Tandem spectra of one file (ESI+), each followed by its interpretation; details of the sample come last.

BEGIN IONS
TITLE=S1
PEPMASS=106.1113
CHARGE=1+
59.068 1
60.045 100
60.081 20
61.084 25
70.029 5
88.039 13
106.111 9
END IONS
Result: Low-mass fragments fit 60.081 C3H10N+. Formula: undetermined. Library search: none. Retention 11.6 min.

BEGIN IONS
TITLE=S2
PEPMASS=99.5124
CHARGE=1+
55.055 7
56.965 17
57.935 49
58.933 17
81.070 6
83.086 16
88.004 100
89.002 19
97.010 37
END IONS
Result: Formula: undetermined. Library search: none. Retention 28.1 min.

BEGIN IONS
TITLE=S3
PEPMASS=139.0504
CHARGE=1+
57.909 2
93.045 16 C5H5N2+ loss of CH2O2
95.060 18 C5H7N2+ loss of CO2
121.040 94 C6H5N2O+ loss of H2O
122.043 6
139.050 100 C6H7N2O2+ precursor
END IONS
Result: [M+H]+ of C6H6N2O2, probably Urocanic acid, O=C(O)C=Cc1cnc[nH]1. Class: Azoles. Retention 7.6 min.
Candidates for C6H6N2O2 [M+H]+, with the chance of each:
- Urocanic acid, O=C(O)C=Cc1cnc[nH]1, p=0.81
- something else, p=0.19

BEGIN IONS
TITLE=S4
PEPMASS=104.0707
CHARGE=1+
68.049 2
69.034 30 C4H5O+ loss of H2O + NH3
86.060 26 C4H8NO+ loss of H2O
87.044 100 C4H7O2+ loss of NH3
104.070 4 C4H10NO2+ precursor
END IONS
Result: [M+H]+ of C4H9NO2, probably gamma-Aminobutyric acid, NCCCC(=O)O. Retention 10.6 min.
Candidates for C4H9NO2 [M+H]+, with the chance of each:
- gamma-Aminobutyric acid, NCCCC(=O)O, p=0.75
- something else, p=0.25

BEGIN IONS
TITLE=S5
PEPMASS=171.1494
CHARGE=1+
55.055 9 C4H7+
72.044 90 C3H6NO+ loss of C6H13N
73.048 1
83.085 25 C6H11+ loss of C3H8N2O
88.953 6
89.071 100 C3H9N2O+ loss of C6H10
90.075 2
92.050 3
93.057 2
171.149 67 C9H19N2O+ precursor
END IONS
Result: C9H19N2O+; most likely C9H18N2O as [M+H]+. No structure assigned. Retention 12.5 min.
Candidates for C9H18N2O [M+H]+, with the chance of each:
- 3-Cyclohexyl-1,1-dimethylurea, CN(C)C(=O)NC1CCCCC1, p=0.28
- something else, p=0.72

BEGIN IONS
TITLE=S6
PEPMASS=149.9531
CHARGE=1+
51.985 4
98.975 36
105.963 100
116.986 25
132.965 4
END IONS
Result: Reads as inorganic or metal-containing ion. Retention 27.9 min.

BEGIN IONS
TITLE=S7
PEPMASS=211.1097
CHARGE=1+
55.055 4 C4H7+
57.070 14 C4H9+
67.054 5 C5H7+
69.070 5 C5H9+
71.049 1
71.086 9 C5H11+
81.070 8 C6H9+
83.086 4 C6H11+
91.054 2
93.070 2
95.086 10 C7H11+
97.065 2
97.101 3
98.984 100 H4O4P+
105.034 3
105.070 2
107.086 2
109.101 5 C8H13+
116.995 2
119.086 2
133.102 2
175.149 1
END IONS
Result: Tentatively Di-n-butyl phosphate, CCCCOP(=O)(O)OCCCC or a related isomer (C8H19O4P, [M+H]+). Class: Organic phosphoric acids and derivatives. Retention 2.1 min.
Candidates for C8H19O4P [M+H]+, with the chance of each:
- Di-n-butyl phosphate, CCCCOP(=O)(O)OCCCC, p=0.37
- something else, p=0.63

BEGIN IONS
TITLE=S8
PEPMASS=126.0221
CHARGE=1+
69.045 3
84.960 11
108.011 63 C2H6NO2S+ loss of H2O
108.995 3 C2H5O3S+ loss of NH3
126.022 100 C2H8NO3S+ precursor
END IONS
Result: [M+H]+ of C2H7NO3S; probably Taurine, NCCS(=O)(=O)O or a near isomer. Class: Organic sulfonic acids and derivatives. Retention 9.7 min.
Candidates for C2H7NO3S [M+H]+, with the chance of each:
- Taurine, NCCS(=O)(=O)O, p=0.38
- something else, p=0.62

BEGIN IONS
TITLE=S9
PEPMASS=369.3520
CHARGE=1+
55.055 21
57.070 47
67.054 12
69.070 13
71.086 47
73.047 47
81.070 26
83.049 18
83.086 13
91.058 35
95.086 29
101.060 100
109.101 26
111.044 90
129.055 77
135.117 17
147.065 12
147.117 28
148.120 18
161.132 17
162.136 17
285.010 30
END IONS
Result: The ion is C27H45+. A better scan would help confirm this. Some main peaks are unassigned, so the spectrum may be mixed. Retention 2.0 min.

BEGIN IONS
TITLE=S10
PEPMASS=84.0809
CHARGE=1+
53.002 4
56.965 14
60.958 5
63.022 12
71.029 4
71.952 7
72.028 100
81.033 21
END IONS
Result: Tentative composition C5H10N+. The call may need more than this one scan. Some main peaks are unassigned, so the spectrum may be mixed. Retention 27.5 min.

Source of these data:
Species: Mus musculus
Preparation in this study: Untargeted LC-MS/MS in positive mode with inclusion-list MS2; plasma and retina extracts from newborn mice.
This injection: method: positive mode LC-MS/MS; material: retina
Title: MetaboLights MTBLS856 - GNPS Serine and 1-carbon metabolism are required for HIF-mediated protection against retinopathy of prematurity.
Tags: GNPS Metabolomics MetaboLights
MassIVE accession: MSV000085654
